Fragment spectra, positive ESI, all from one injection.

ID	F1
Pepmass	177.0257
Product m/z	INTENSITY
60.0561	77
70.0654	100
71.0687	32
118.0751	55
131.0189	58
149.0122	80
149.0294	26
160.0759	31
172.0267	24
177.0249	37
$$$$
Unassigned. Retention time: 0.4 min.

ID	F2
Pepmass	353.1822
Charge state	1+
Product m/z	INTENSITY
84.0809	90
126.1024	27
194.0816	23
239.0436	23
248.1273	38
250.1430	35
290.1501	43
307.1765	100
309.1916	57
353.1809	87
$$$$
Ion formula probably C16H25N4O5+. Confidence 0.62. Retention time: 0.5 min.
Structure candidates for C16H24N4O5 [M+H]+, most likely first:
45% N=C(N)NCCCCC(NC(Cc1ccc(O)cc1)C(=O)O)C(=O)O
55% none of these
Fragment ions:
353.1809 C16H25N4O5+ (precursor)
309.1916 C15H25N4O3+ (loss of CO2)
307.1765 C15H23N4O3+ (loss of CH2O2)
290.1501 C15H20N3O3+ (loss of CH5NO2)
250.1430 C14H20NO3+
248.1273 C14H18NO3+
194.0816 C10H12NO3+
126.1024 C6H12N3+
84.0809 C5H10N+

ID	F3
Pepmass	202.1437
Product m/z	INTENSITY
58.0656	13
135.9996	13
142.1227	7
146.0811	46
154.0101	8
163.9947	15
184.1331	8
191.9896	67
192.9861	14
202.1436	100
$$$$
Composition C10H20NO3+; not identified further. This scan alone may not settle the call. Retention time: 0.5 min.

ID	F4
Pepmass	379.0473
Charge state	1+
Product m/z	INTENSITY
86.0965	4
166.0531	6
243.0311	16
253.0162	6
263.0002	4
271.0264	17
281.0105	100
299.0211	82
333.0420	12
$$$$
Mass differences fit CH2O2 to 333.0420. Retention time: 0.5 min.

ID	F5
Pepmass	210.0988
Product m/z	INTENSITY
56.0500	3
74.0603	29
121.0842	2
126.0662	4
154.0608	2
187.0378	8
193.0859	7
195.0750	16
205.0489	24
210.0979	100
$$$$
Ion formula probably C8H12N5O2+. The call may need more than this one scan. Confidence 0.82. Retention time: 0.6 min.
Structure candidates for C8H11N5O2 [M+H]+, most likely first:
5% 8-hydroxy-6-imino-1,3,9-trimethylpurin-2-one, Cn1c(=N)c2nc(O)n(C)c2n(C)c1=O
4% 2-amino-6-methoxy-7,9-dimethylpurin-8-one, COc1nc(N)nc2c1n(C)c(=O)n2C
3% 8-Aminocaffeine, Cn1c(=O)c2c(nc(N)n2C)n(C)c1=O
88% none of these
Fragment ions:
210.0979 C8H12N5O2+ (precursor)
195.0750 C7H9N5O2+•
154.0608 C6H8N3O2+ (loss of C2H4N2)
126.0662 C5H8N3O+ (loss of C3H4N2O)
74.0603 C3H8NO+
56.0500 C3H6N+

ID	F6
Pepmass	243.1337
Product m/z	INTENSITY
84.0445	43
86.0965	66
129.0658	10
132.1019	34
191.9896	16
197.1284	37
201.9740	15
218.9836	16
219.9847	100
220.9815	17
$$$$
Likely formula C11H18N2O4 ([M+H]+, ion C11H19N2O4+). Class: Carboxylic acids and derivatives. Confidence 0.80. Retention time: 0.6 min.
Structure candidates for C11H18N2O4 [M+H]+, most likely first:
14% Pyroglutamylleucine, CC(C)CC(NC(=O)C1CCC(=O)N1)C(=O)O
5% PyroglutamylIsoleucine, CCC(C)C(NC(=O)C1CCC(=O)N1)C(=O)O
81% none of these
Fragment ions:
197.1284 C10H17N2O2+ (loss of CH2O2)
132.1019 C6H14NO2+
129.0658 C5H9N2O2+
86.0965 C5H12N+
84.0445 C4H6NO+

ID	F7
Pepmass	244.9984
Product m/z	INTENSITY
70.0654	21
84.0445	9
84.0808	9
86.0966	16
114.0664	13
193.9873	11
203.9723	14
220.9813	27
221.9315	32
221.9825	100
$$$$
Likely inorganic or metal-containing ion. Confidence 0.80. Retention time: 0.7 min.

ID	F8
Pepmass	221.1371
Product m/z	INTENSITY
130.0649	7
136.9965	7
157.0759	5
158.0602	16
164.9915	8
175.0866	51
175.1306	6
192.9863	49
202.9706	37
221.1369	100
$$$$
Mass differences fit CH2O2 to 175.1306. Retention time: 0.7 min.

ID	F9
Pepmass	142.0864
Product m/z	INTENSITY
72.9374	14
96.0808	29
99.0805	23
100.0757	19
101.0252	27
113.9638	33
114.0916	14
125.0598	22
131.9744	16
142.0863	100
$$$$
Composition C7H12NO2+; not identified further. Confidence 0.99. Retention time: 0.7 min.
Fragment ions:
142.0863 C7H12NO2+ (precursor)
125.0598 C7H9O2+ (loss of NH3)
114.0916 C6H12NO+ (loss of CO)
100.0757 C5H10NO+ (loss of C2H2O)
99.0805 C6H11O+ (loss of HNCO)
96.0808 C6H10N+ (loss of CH2O2)

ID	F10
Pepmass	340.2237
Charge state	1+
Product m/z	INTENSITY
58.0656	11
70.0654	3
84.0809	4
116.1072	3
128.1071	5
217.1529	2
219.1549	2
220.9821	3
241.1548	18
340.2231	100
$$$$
Ranked ion formulas (unconfirmed): C17H30N3O4+ (score 0.20, explains 53%). Small ions: 128.1071 C7H14NO+, 116.1072 C6H14NO+, 84.0809 C5H10N+, 70.0654 C4H8N+, 58.0656 C3H8N+. Retention time: 0.7 min.

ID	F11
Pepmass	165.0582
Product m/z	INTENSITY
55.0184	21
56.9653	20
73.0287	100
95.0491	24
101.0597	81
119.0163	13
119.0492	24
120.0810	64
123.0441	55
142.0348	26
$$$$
Mass differences fit C2H6O to 119.0163. Small ions: 101.0597 C5H9O2+, 73.0287 C3H5O2+. Retention time: 0.8 min.

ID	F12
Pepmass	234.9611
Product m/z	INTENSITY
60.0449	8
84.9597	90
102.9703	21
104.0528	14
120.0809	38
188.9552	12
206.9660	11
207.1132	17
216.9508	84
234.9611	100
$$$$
Likely inorganic or metal-containing ion. This scan alone may not settle the call. Confidence 0.78. Retention time: 0.8 min.

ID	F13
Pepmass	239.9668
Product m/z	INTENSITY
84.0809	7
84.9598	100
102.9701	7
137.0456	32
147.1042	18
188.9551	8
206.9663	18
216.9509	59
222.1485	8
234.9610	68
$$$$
Likely inorganic or metal-containing ion. Confidence 0.80. Retention time: 0.8 min.

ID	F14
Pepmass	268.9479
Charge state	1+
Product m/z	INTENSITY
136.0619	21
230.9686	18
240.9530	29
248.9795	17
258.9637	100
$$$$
Likely inorganic or metal-containing ion. Confidence 0.80. Retention time: 0.8 min.

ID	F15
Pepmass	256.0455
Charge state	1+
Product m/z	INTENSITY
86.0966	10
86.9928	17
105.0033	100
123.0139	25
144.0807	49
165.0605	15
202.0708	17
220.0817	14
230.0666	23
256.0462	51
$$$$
No annotation. Retention time: 0.9 min.

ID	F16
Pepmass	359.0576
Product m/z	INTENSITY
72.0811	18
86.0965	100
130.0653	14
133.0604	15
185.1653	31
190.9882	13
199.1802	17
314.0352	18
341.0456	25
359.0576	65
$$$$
Mass differences fit CH3NO to 314.0352. Small ions: 130.0653 C9H8N+, 86.0965 C5H12N+, 72.0811 C4H10N+. Retention time: 0.9 min.

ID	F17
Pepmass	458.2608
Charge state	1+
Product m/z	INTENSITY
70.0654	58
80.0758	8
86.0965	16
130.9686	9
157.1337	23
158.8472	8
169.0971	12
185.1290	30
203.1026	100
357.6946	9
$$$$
[M+H]+ of C20H35N5O7; a weak lead is CC(C)CC(NC(=O)C(C)NC(=O)C1CCCN1C(=O)C(N)CO)C(=O)NC(C)C(=O)O or something close to it. Class: Polypeptides. Confidence 0.50. Retention time: 1.0 min.
Fragment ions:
203.1026 C8H15N2O4+
185.1290 C9H17N2O2+
169.0971 C8H13N2O2+
157.1337 C8H17N2O+
86.0965 C5H12N+
70.0654 C4H8N+

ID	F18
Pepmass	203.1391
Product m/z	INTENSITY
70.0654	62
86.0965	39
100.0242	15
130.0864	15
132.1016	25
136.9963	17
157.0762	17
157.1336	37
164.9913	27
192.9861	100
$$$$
Likely formula C9H18N2O3 ([M+H]+, ion C9H19N2O3+). Confidence 0.76. Retention time: 1.0 min.
Fragment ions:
157.1336 C8H17N2O+ (loss of CH2O2)
132.1016 C6H14NO2+ (loss of C3H5NO)
130.0864 C6H12NO2+ (loss of C3H7NO)
86.0965 C5H12N+
70.0654 C4H8N+

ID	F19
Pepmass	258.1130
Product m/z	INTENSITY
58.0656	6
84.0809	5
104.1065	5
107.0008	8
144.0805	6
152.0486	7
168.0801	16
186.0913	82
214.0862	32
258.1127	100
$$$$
Likely formula C15H15NO3 ([M+H]+, ion C15H16NO3+). Confidence 0.87. Retention time: 1.0 min.
Structure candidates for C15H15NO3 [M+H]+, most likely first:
13% O=C(OCCO)c1ccc(Cc2ccccc2)cn1 (in silico)
87% none of these
Fragment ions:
258.1127 C15H16NO3+ (precursor)
214.0862 C13H12NO2+ (loss of C2H4O)
186.0913 C12H12NO+ (loss of C3H4O2)
168.0801 C12H10N+ (loss of C3H6O3)
152.0486 C11H6N+
144.0805 C10H10N+
84.0809 C5H10N+
58.0656 C3H8N+

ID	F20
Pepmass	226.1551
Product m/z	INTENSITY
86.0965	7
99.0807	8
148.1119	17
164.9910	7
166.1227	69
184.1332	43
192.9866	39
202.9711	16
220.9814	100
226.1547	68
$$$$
Composition C11H20N3O2+; not identified further. Possibly formed in the source. Retention time: 1.0 min.

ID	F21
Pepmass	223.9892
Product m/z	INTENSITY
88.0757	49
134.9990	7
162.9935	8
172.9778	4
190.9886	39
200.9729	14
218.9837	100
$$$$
Likely metal adduct ion. Confidence 0.58. Retention time: 1.0 min.

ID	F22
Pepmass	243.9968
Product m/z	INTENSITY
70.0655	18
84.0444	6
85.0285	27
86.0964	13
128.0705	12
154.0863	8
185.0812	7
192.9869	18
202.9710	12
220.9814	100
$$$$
Likely inorganic or metal-containing ion. This scan alone may not settle the call. Confidence 0.72. Retention time: 1.1 min.

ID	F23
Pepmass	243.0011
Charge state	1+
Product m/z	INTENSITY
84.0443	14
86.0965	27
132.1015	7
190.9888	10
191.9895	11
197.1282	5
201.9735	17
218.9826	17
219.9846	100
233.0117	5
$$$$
Likely inorganic or metal-containing ion. Confidence 0.80. Retention time: 1.1 min.

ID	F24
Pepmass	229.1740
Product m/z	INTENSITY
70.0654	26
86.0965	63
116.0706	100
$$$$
Ion formula probably C11H22N3O2+. The selected precursor is its M+1 isotope peak. Confidence 0.66. Retention time: 1.1 min.

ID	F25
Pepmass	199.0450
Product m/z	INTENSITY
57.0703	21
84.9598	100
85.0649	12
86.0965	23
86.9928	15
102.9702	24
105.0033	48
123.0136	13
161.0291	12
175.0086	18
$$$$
No annotation. Retention time: 1.2 min.

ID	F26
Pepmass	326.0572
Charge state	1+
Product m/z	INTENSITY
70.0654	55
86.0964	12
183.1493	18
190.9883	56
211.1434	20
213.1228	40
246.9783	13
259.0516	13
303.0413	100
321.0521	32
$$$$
Small ions: 86.0964 C5H12N+, 70.0654 C4H8N+. Retention time: 1.2 min.

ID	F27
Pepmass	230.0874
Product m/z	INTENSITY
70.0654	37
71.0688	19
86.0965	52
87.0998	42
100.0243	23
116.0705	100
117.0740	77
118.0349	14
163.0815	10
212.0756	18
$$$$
No confident match or formula. Retention time: 1.2 min.

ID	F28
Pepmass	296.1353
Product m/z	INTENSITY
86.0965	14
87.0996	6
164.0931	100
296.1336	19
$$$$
[M+H]+ of C12H17N5O4; a weak lead is n6-ethyladenosine, CCNc1ncnc2c1ncn2C1OC(CO)C(O)C1O or something close to it. Class: Purine nucleosides. Confidence 0.53. Retention time: 1.2 min.
Structure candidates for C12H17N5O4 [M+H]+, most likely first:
30% N6,N6-Dimethyladenosine, CN(C)c1ncnc2c1ncn2C1OC(CO)C(O)C1O
3% n6-ethyladenosine, CCNc1ncnc2c1ncn2C1OC(CO)C(O)C1O
67% none of these
Fragment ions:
296.1336 C12H18N5O4+ (precursor)
164.0931 C7H10N5+
86.0965 C5H12N+

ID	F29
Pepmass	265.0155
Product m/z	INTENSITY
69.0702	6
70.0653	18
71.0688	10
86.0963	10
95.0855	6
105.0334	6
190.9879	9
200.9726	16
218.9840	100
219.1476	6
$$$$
No confident match or formula. Retention time: 1.3 min.

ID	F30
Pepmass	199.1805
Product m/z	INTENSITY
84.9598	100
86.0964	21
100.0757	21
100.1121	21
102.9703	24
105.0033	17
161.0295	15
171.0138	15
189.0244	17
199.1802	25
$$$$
Composition C11H23N2O+; not identified further. This scan alone may not settle the call. Some main peaks are unassigned, so the spectrum may be mixed. Retention time: 1.3 min.

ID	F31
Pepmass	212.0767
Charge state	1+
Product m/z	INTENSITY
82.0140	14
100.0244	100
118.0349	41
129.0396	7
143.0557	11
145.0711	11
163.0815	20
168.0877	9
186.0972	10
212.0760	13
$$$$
Small ions: 168.0877 C6H10N5O+. Retention time: 1.3 min.

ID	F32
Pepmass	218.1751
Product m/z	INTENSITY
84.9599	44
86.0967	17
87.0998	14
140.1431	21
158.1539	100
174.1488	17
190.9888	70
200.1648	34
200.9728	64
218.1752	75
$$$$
Likely formula C11H23NO3 ([M+H]+, ion C11H24NO3+). Class: Carboxylic acids and derivatives. Confidence 0.74. Retention time: 1.3 min.
Fragment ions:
218.1752 C11H24NO3+ (precursor)
200.1648 C11H22NO2+ (loss of H2O)
174.1488 C9H20NO2+ (loss of C2H4O)
158.1539 C9H20NO+ (loss of C2H4O2)
140.1431 C9H18N+ (loss of C2H6O3)
86.0967 C5H12N+

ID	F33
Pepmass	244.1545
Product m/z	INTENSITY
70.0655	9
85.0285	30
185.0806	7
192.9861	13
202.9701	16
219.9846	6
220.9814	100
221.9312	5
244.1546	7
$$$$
Composition C12H22NO4+; not identified further. This scan alone may not settle the call. Some main peaks are unassigned, so the spectrum may be mixed. Retention time: 1.3 min.

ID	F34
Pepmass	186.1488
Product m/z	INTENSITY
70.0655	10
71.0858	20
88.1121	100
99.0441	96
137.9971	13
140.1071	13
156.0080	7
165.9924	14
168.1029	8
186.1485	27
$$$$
Likely formula C10H19NO2 ([M+H]+, ion C10H20NO2+). Confidence 0.87. Retention time: 1.3 min.
Structure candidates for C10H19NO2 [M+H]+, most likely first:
24% N-(2-methylbutyl)-4-oxopentanamide, CCC(C)CNC(=O)CCC(C)=O
5% 4-oxo-N-pentylpentanamide, CCCCCNC(=O)CCC(C)=O
71% none of these
Fragment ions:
186.1485 C10H20NO2+ (precursor)
140.1071 C8H14NO+ (loss of C2H6O)
99.0441 C5H7O2+ (loss of C5H13N)
88.1121 C5H14N+ (loss of C5H6O2)
71.0858 C5H11+
70.0655 C4H8N+

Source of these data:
Source given for the study: environmental samples
Acquired on: Q Exactive
Study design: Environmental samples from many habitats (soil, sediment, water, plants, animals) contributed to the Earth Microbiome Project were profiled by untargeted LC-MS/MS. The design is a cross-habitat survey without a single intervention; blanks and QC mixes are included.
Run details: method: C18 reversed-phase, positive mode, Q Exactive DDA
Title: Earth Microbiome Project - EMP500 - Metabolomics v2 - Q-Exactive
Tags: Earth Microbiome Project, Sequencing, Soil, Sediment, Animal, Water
